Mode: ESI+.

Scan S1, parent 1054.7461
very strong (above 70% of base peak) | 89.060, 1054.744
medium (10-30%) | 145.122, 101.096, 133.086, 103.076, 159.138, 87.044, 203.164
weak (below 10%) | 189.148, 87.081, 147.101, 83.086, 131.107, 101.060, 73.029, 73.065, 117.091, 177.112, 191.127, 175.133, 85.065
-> Small ions: 133.086 C6H13O3+, 131.107 C7H15O2+, 103.076 C5H11O2+, 101.096 C6H13O+, 101.060 C5H9O2+, 89.060 C4H9O2+, 87.081 C5H11O+, 87.044 C4H7O2+, 83.086 C6H11+, 73.029 C3H5O2+. Often a marker: 133.086 (polyethylene glycol unit), 89.060 (polyethylene glycol unit); isomers are possible. No formula scored well. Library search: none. RT = 2.2 min

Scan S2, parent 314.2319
very strong (above 70% of base peak) | 296.330, 314.233 [C17H32NO4+ (precursor)]
strong (30-70%) | 149.059 [C9H9O2+], 69.070 [C5H9+]
medium (10-30%) | 228.074, 85.029 [C4H5O2+], 92.022, 195.137, 123.117 [C9H15+], 58.066 [C3H8N+], 279.230, 121.101 [C9H13+], 109.101 [C8H13+], 95.086 [C7H11+], 296.361, 111.045 [C6H7O2+], 133.101 [C10H13+], 137.015, 197.210, 149.133 [C11H17+]
-> Ion formula probably C17H32NO4+. A better scan would help confirm this. RT = 2.2 min

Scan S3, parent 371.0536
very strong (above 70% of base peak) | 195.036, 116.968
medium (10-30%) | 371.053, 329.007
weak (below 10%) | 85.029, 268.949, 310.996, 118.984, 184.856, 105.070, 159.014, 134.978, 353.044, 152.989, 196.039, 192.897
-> Reads as metal adduct ion. RT = 2.2 min

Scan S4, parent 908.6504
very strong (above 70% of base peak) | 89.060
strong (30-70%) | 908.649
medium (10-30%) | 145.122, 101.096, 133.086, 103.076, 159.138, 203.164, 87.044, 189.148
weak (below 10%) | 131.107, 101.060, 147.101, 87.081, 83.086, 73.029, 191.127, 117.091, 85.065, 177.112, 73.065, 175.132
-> Small ions: 147.101 C7H15O3+, 131.107 C7H15O2+, 117.091 C6H13O2+, 103.076 C5H11O2+, 101.096 C6H13O+, 101.060 C5H9O2+, 89.060 C4H9O2+, 87.081 C5H11O+, 87.044 C4H7O2+, 83.086 C6H11+, 73.029 C3H5O2+. Often a marker: 89.060 (polyethylene glycol unit); isomers are possible. No formula scored well. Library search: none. RT = 2.2 min

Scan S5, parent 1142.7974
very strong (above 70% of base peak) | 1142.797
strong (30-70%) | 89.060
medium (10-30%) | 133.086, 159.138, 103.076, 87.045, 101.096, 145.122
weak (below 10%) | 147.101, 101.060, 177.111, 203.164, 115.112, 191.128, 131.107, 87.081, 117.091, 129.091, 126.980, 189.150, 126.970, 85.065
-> Small ions: 145.122 C8H17O2+, 133.086 C6H13O3+, 131.107 C7H15O2+, 129.091 C7H13O2+, 117.091 C6H13O2+, 115.112 C7H15O+, 103.076 C5H11O2+, 101.096 C6H13O+, 101.060 C5H9O2+, 89.060 C4H9O2+, 87.081 C5H11O+, 87.045 C4H7O2+. Often a marker: 133.086 (polyethylene glycol unit), 89.060 (polyethylene glycol unit); isomers are possible. No formula scored well. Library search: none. RT = 2.2 min

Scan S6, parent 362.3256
very strong (above 70% of base peak) | 362.326 [C20H44NO4+ (precursor)]
strong (30-70%) | 300.289
medium (10-30%) | 256.263 [C16H34NO+]
weak (below 10%) | 70.066 [C4H8N+], 132.102 [C6H14NO2+], 146.117 [C7H16NO2+], 88.076 [C4H10NO+], 57.071 [C4H9+], 102.091 [C5H12NO+], 212.237 [C14H30N+], 301.292, 344.315, 92.022, 228.095, 84.081, 300.254
-> The ion is C20H44NO4+. Class: Organonitrogen compounds. RT = 2.2 min

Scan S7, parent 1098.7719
very strong (above 70% of base peak) | 89.060 [C4H9O2+], 1098.769 [C53H112NO21+ (precursor)]
medium (10-30%) | 133.086 [C6H13O3+], 145.122 [C8H17O2+], 159.138 [C9H19O2+], 101.096 [C6H13O+], 103.076 [C5H11O2+], 87.044 [C4H7O2+], 203.164
weak (below 10%) | 101.060 [C5H9O2+], 131.107 [C7H15O2+], 87.081 [C5H11O+], 147.101 [C7H15O3+], 189.148 [C10H21O3+], 83.086 [C6H11+], 177.112 [C8H17O4+], 191.127, 117.091 [C6H13O2+], 115.112, 129.092, 175.134, 122.088
-> Ion formula probably C53H112NO21+. RT = 2.2 min

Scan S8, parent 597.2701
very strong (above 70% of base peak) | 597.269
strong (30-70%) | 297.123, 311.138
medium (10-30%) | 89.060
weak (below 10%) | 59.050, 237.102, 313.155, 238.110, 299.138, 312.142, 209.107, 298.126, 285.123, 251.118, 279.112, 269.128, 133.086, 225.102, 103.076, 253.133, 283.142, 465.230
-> Ion formula probably C34H37N4O6+. RT = 2.2 min

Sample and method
Source: Homo sapiens
Mass spectrometer: Q-Exactive MS
Study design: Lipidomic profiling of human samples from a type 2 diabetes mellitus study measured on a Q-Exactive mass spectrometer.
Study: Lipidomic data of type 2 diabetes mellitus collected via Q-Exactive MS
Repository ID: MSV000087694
